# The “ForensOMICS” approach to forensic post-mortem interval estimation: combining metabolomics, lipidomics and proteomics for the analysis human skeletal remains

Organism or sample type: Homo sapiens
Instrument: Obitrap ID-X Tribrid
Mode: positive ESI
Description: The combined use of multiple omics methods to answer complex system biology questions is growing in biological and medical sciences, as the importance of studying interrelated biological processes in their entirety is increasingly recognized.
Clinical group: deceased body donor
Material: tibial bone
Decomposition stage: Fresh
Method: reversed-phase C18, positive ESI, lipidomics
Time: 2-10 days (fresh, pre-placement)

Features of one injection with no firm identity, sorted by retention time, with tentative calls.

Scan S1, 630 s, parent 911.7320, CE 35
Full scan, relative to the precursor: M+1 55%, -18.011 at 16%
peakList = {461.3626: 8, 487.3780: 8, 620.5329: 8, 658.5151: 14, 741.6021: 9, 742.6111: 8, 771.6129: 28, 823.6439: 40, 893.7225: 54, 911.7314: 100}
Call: Losses from the precursor: H2O to 893.7225. Peaks explained: 893.7225 C55H98NaO7+, 823.6439 C50H88NaO7+. Best ion formula, uncertain: C55H100NaO8+.

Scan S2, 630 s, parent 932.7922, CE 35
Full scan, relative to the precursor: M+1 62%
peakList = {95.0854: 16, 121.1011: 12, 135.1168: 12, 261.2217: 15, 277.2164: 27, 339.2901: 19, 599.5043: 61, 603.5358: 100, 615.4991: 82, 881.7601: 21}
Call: Assigned ions: 615.4991 C39H67O5+, 603.5358 C39H71O4+, 599.5043 C39H67O4+, 277.2164 C18H29O2+. C57H106NO8+; most likely C57H102O8 as [M+NH4]+. No structure assigned. Class: Glycerolipids.

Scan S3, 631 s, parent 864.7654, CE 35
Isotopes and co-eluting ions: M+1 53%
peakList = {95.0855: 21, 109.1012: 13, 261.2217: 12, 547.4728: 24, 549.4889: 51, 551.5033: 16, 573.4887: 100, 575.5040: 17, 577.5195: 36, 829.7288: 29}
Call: Losses from the precursor: H2O + NH3 to 829.7288. Fragment formulas: 829.7288 C53H97O6+, 577.5195 C37H69O4+, 549.4889 C35H65O4+, 547.4728 C35H63O4+. Composition C53H102NO7+; not identified further.

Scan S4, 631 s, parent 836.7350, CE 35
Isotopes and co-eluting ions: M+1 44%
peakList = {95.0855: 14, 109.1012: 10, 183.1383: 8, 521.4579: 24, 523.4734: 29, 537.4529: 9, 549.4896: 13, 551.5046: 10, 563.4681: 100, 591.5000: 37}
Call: Best ion formula, uncertain: C51H98NO7+.

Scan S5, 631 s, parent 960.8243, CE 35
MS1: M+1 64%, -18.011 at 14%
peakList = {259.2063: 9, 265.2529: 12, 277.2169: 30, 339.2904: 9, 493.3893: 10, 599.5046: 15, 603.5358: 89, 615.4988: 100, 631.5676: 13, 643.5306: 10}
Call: Peaks explained: 615.4988 C39H67O5+, 603.5358 C39H71O4+, 599.5046 C39H67O4+, 277.2169 C18H29O2+. Best ion formula, uncertain: C59H110NO8+.

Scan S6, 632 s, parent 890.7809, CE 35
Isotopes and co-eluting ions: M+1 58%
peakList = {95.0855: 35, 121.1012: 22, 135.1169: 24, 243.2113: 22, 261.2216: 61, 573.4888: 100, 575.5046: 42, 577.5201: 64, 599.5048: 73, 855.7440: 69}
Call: Losses from the precursor: H2O + NH3 to 855.7440. Fragments: 855.7440 C55H99O6+, 573.4888 C37H65O4+. C55H104NO7+; most likely C55H100O7 as [M+NH4]+. No structure assigned. Class: Glycerolipids.

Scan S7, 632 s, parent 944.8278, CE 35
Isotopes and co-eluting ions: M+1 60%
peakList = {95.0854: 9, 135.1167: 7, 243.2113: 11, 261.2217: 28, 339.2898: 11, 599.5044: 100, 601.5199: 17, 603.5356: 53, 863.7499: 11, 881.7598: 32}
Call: Fragments: 603.5356 C39H71O4+, 599.5044 C39H67O4+. C59H110NO7+; most likely C59H106O7 as [M+NH4]+. No structure assigned. Class: Glycerolipids.

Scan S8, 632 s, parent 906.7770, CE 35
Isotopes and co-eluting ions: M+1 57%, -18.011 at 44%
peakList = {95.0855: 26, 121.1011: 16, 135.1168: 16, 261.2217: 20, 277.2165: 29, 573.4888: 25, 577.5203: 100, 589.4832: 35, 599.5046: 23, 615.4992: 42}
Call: Main product ions: 589.4832 C37H65O5+, 577.5203 C37H69O4+, 277.2165 C18H29O2+. Best ion formula, uncertain: C55H104NO8+.

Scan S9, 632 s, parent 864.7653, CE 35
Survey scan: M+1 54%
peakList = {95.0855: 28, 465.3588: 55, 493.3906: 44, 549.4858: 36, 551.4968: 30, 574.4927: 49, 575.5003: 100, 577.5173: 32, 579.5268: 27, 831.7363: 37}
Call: Peaks explained: 549.4858 C35H65O4+, 493.3906 C30H53O5+, 465.3588 C28H49O5+. Best ion formula, uncertain: C53H102NO7+.

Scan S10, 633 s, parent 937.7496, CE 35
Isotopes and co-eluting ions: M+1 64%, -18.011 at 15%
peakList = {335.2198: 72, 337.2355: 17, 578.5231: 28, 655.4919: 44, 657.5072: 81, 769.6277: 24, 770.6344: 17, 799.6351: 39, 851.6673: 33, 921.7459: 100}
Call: Assigned ions: 337.2355 C18H34NaO4+, 335.2198 C18H32NaO4+. Best ion formula, uncertain: C57H102NaO8+.

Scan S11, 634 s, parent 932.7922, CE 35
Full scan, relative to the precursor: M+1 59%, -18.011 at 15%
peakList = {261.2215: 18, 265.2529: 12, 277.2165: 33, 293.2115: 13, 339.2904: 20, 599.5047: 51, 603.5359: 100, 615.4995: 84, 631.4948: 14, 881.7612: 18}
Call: Main product ions: 615.4995 C39H67O5+, 603.5359 C39H71O4+, 599.5047 C39H67O4+, 277.2165 C18H29O2+. C57H106NO8+; most likely C57H102O8 as [M+NH4]+. No structure assigned.

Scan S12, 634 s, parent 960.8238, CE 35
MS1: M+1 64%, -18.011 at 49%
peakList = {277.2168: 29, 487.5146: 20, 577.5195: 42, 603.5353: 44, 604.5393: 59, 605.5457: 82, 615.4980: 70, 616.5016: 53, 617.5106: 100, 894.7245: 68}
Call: Fragment formulas: 615.4980 C39H67O5+, 603.5353 C39H71O4+. Best ion formula, uncertain: C59H110NO8+.

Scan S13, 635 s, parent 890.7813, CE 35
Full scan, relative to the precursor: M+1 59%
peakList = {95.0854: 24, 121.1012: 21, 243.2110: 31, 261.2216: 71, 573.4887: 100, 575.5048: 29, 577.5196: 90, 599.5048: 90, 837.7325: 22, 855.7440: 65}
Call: Losses from the precursor: H2O + NH3 to 855.7440. Peaks explained: 577.5196 C37H69O4+, 573.4887 C37H65O4+. C55H104NO7+; most likely C55H100O7 as [M+NH4]+. No structure assigned. Class: Glycerolipids.

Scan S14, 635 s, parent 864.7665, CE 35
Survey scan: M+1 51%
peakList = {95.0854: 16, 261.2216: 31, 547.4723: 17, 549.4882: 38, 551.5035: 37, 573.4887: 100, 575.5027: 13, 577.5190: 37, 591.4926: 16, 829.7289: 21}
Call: Losses from the precursor: H2O + NH3 to 829.7289. Composition C53H102NO7+; not identified further. Class: Glycerolipids.

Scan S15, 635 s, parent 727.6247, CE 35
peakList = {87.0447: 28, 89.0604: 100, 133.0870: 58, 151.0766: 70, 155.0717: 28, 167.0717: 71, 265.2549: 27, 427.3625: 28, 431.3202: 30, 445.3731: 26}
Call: By mass alone: 89.0604 C4H9O2+, 87.0447 C4H7O2+. The spectrum may be mixed.
